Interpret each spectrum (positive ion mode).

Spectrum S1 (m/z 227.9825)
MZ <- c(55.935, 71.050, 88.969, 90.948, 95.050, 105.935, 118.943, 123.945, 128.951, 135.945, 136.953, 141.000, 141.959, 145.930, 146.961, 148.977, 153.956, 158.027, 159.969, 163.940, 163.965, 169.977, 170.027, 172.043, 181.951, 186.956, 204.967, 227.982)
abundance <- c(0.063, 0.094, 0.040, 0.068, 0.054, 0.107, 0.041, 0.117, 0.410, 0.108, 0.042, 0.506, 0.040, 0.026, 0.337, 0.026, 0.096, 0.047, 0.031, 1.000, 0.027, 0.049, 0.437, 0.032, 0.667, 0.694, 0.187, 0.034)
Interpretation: Reads as inorganic or metal-containing ion. Observed at 2.0 min.

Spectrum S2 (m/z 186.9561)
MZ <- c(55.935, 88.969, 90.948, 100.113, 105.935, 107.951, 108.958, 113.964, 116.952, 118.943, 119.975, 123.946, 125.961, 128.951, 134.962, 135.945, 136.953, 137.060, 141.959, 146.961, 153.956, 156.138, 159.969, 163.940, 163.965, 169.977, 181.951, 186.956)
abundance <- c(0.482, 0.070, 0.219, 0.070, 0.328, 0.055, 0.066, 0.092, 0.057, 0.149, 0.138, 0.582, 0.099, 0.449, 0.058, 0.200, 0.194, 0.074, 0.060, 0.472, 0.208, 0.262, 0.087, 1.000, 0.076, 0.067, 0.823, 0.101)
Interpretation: Reads as inorganic or metal-containing ion. Observed at 2.0 min.

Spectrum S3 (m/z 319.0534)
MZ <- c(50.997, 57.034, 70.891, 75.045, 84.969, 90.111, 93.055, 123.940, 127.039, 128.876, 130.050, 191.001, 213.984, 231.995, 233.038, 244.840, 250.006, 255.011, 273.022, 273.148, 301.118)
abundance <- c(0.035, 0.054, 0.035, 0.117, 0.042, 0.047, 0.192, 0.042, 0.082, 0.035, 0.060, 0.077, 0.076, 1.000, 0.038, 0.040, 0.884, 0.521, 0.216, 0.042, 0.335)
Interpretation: Small ions: 130.050 C5H8NO3+, 127.039 C6H7O3+, 93.055 C3H9O3+, 75.045 C3H7O2+. No formula scored well. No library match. Observed at 2.0 min.

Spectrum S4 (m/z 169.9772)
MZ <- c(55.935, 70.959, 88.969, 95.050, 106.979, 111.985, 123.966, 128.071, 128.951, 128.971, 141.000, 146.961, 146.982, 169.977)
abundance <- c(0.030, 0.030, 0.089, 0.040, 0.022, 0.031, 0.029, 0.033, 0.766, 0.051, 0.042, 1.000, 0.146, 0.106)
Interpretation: Reads as inorganic or metal-containing ion. Observed at 2.0 min.

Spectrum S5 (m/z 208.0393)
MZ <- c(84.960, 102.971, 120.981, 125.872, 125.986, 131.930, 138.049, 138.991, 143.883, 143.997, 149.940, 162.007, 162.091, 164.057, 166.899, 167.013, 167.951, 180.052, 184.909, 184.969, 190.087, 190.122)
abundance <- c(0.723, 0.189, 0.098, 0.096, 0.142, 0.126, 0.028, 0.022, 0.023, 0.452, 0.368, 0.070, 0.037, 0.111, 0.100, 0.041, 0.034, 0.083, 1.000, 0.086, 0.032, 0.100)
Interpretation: Reads as inorganic or metal-containing ion. Observed at 2.0 min.

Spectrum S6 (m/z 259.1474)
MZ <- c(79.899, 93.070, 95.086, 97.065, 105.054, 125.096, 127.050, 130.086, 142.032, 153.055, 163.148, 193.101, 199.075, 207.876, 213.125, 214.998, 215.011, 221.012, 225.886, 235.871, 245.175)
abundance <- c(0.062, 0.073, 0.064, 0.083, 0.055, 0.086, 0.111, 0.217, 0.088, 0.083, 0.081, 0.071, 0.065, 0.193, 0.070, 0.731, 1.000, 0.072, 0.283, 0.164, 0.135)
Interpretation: Small ions: 163.148 C12H19+, 130.086 C6H12NO2+, 127.050 C5H7N2O2+, 125.096 C8H13O+, 97.065 C6H9O+, 95.086 C7H11+, 93.070 C7H9+. No formula scored well. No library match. Observed at 1.9 min.

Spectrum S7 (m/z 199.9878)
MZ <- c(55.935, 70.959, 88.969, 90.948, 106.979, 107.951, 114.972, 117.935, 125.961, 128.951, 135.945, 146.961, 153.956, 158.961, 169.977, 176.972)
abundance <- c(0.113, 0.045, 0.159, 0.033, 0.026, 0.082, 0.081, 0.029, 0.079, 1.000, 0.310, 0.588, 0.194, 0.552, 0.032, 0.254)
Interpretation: Reads as inorganic or metal-containing ion. Observed at 1.9 min.

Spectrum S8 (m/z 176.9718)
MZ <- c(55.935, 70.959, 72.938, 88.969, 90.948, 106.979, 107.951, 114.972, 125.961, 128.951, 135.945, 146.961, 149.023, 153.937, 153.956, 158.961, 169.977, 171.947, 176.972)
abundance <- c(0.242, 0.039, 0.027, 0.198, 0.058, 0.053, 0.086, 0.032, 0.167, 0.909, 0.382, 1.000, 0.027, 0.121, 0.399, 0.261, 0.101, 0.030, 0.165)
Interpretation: Reads as inorganic or metal-containing ion. Observed at 2.0 min.

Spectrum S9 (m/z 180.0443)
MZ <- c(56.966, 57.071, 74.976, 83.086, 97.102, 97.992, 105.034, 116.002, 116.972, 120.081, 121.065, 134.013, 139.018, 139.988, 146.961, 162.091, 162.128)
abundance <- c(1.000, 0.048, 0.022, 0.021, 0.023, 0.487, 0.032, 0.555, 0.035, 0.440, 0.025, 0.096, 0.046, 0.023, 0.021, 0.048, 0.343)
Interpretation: Reads as calcium adduct ion (CaC6H10N3O+). Observed at 2.1 min.

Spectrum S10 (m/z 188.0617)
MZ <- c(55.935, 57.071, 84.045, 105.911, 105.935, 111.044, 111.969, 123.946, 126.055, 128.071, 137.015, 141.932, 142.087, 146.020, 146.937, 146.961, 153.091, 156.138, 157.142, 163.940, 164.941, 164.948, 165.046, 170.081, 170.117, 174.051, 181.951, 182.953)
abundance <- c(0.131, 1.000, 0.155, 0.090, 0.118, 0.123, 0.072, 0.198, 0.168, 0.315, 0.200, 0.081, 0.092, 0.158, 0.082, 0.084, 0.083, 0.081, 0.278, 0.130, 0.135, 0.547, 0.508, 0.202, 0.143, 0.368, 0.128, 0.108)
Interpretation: Small ions: 142.087 C7H12NO2+, 128.071 C6H10NO2+, 126.055 C6H8NO2+, 111.044 C6H7O2+. No formula scored well. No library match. Observed at 2.0 min.

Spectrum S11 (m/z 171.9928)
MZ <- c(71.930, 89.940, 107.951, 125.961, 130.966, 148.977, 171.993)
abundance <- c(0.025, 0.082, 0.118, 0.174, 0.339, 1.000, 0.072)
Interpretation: Reads as inorganic or metal-containing ion. Observed at 2.0 min.

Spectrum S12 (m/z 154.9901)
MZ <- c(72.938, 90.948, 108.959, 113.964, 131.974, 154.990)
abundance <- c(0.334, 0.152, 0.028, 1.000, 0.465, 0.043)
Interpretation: Reads as inorganic or metal-containing ion. Observed at 1.9 min.

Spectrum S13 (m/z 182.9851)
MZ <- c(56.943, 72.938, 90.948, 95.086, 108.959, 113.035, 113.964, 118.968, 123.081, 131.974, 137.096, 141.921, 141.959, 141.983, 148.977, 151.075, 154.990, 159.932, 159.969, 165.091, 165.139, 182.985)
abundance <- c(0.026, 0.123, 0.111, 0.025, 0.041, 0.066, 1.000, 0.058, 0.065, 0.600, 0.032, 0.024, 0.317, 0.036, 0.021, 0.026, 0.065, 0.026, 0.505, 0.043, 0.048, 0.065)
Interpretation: Reads as inorganic or metal-containing ion. Observed at 2.0 min.

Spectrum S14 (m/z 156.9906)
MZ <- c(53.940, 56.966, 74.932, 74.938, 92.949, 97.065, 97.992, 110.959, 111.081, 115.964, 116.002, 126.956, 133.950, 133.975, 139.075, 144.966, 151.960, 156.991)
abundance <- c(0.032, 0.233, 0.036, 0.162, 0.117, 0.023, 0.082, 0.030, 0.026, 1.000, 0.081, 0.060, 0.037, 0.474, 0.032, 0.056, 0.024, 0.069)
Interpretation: Reads as inorganic or metal-containing ion. Observed at 2.0 min.

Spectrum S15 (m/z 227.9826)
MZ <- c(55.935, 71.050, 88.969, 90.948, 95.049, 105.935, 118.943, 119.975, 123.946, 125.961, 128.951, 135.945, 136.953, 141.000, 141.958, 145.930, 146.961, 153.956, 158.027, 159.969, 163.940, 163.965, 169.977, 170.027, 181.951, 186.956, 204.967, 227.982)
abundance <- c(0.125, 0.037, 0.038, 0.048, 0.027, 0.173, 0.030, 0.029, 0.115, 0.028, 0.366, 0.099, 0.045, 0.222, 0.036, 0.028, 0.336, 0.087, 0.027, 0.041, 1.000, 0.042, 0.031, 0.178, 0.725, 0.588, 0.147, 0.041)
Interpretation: Reads as inorganic or metal-containing ion. Observed at 2.1 min.

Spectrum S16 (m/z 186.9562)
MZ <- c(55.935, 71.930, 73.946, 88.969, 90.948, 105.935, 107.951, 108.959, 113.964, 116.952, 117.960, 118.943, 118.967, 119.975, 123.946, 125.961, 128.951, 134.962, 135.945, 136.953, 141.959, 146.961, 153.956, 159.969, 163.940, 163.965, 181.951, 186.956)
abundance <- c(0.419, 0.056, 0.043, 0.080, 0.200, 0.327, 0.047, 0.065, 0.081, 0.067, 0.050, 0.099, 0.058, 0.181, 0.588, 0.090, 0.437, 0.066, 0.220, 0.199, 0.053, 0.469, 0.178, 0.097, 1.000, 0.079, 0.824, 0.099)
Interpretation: Reads as inorganic or metal-containing ion. Observed at 1.9 min.

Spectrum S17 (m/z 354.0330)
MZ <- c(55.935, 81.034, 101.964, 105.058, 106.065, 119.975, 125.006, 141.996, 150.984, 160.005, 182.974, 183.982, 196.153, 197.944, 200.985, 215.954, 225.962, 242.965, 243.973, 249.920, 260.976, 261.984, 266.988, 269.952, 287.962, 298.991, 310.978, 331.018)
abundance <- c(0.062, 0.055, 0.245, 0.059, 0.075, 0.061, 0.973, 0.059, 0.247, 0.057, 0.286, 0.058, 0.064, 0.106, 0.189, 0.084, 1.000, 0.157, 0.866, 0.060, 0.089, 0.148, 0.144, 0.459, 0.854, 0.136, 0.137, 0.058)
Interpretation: Reads as inorganic or metal-containing ion. Observed at 1.9 min.

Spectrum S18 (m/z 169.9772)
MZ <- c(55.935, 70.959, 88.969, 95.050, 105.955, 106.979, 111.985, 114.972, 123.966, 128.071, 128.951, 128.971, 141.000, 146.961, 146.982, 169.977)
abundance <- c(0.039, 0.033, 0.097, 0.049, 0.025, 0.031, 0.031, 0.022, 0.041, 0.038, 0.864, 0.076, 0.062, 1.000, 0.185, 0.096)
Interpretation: Reads as inorganic or metal-containing ion. Observed at 1.9 min.

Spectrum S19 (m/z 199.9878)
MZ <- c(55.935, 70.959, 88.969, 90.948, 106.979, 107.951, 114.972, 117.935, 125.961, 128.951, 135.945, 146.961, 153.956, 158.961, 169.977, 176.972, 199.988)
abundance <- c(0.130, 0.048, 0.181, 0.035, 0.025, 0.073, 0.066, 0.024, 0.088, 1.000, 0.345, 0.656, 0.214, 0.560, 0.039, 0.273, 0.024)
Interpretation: Reads as inorganic or metal-containing ion. Observed at 2.0 min.

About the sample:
Source given for the study: environmental samples
Preparation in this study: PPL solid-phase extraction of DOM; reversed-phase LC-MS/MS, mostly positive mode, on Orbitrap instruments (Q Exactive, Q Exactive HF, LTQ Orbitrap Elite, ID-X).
Extract: PPL solid-phase extraction
Method: laboratory 8
Material: algae extract
Title: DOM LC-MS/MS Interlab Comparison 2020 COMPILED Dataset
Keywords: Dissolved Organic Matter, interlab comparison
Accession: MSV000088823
